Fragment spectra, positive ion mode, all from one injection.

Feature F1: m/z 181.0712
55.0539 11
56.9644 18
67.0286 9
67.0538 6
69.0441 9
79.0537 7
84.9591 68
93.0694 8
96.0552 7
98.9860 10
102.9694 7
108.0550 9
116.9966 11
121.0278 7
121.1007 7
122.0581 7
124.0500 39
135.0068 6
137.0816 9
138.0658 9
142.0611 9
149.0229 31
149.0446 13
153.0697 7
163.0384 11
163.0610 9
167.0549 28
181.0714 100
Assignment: Likely formula C7H8N4O2 ([M+H]+, ion C7H9N4O2+). Elutes at 81 s.

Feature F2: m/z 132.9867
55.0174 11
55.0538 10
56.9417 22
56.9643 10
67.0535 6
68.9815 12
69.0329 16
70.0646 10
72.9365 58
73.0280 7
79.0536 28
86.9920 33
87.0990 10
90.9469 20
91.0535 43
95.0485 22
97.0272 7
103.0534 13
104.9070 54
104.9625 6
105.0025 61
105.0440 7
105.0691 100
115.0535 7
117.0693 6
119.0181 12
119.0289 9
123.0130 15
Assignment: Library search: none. No confident formula. Elutes at 82 s.

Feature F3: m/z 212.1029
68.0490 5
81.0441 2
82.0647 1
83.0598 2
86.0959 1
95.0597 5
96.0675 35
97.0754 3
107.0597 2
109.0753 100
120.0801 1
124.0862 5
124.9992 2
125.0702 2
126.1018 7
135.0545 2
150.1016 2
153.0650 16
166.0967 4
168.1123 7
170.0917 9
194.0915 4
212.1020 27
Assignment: [M+H]+ of C9H13N3O3, probably N-Acetyl-3-methylhistidine, CC(=O)NC(Cc1cncn1C)C(=O)O. Likely class: Carboxylic acids and derivatives. Elutes at 82 s.
Annotated peaks: 68.0490 = C4H6N+; 95.0597 = C5H7N2+ from *Cc1cncn1C; 109.0753 = C6H9N2+; 124.0862 = C6H10N3+ loss of C3H4O3; 126.1018 = C6H12N3+ loss of C3H2O3; 153.0650 = C7H9N2O2+ from *C(Cc1cncn1C)C(=O)O; 166.0967 = C8H12N3O+ loss of CH2O2; 168.1123 = C8H14N3O+ loss of CO2; 170.0917 = C7H12N3O2+ loss of C2H2O; 212.1020 = C9H14N3O3+ (precursor)
Candidates for C9H13N3O3 [M+H]+, with the chance of each: N-Acetyl-3-methylhistidine, CC(=O)NC(Cc1cncn1C)C(=O)O, p=78%; N-Acetyl-1-methyl-histidine, CC(=O)NC(Cc1cn(C)cn1)C(=O)O, p=3%; not listed, p=19%

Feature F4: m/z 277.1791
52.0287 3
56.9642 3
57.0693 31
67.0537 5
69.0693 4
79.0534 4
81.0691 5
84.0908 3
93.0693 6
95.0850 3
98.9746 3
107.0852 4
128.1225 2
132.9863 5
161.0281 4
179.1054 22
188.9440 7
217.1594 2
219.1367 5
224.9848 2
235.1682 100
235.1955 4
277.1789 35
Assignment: Likely formula C17H24O3 ([M+H]+, ion C17H25O3+). Elutes at 82 s.
Annotated peaks: 57.0693 = C4H9+; 67.0537 = C5H7+; 69.0693 = C5H9+; 81.0691 = C6H9+; 93.0693 = C7H9+; 179.1054 = C11H15O2+ loss of C6H10O; 219.1367 = C14H19O2+ loss of C3H6O; 235.1682 = C15H23O2+ loss of C2H2O; 277.1789 = C17H25O3+ (precursor)
Candidates for C17H24O3 [M+H]+, with the chance of each: (2,6-ditert-butyl-4-formylphenyl) acetate, CC(=O)Oc1c(C(C)(C)C)cc(C=O)cc1C(C)(C)C, p=28%; (2,4-ditert-butyl-6-formylphenyl) acetate, CC(=O)Oc1c(C=O)cc(C(C)(C)C)cc1C(C)(C)C, p=5%; (3,6-ditert-butyl-2-formylphenyl) acetate, CC(=O)Oc1c(C(C)(C)C)ccc(C(C)(C)C)c1C=O, p=3%; CC(=O)OC=C1C=C(C(C)(C)C)C(=O)C(C(C)(C)C)=C1, p=3%; not listed, p=61%

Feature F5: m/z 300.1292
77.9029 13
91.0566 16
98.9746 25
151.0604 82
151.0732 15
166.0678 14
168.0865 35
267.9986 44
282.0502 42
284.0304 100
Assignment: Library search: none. No confident formula. Mass differences fit C5H8O4 to 168.0865. Fragments with one fitting formula: 168.0865 C6H10N5O+, 151.0604 C6H7N4O+. Elutes at 83 s.

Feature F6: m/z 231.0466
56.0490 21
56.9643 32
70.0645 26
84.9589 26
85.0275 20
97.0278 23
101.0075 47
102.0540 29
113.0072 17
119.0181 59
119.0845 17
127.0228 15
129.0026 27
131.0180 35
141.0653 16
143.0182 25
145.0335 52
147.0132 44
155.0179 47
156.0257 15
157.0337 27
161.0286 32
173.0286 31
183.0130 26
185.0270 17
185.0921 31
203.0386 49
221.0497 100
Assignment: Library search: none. No confident formula. Fragments with one fitting formula: 85.0275 C4H5O2+, 56.0490 C3H6N+. Elutes at 83 s.

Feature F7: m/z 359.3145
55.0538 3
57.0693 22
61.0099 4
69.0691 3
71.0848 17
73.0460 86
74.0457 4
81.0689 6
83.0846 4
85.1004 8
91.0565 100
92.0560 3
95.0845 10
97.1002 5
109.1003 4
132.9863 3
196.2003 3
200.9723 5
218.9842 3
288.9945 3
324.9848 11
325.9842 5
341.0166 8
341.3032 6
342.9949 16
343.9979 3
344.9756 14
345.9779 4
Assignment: Composition C21H43O4+; not identified further. Some main peaks are unassigned, so the spectrum may be mixed. Elutes at 83 s.

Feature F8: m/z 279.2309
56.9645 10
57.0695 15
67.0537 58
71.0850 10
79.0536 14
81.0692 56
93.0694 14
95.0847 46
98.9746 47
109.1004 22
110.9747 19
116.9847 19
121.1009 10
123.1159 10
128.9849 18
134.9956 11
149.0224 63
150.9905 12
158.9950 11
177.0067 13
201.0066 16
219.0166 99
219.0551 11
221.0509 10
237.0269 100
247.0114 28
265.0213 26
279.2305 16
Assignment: Composition C18H31O2+; not identified further. Some main peaks are unassigned, so the spectrum may be mixed. Elutes at 83 s.

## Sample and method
Species: Homo sapiens
Instrument: Orbitrap Fusion Lumos
Preparation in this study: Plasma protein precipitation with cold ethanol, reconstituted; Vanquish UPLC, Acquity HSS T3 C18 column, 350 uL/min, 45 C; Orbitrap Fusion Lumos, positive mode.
Extract: cold ethanol protein precipitation
Material: plasma (NIST RM 8231 suite)
Group: suite 2 material B
Method: C18 HSS T3, positive mode
Data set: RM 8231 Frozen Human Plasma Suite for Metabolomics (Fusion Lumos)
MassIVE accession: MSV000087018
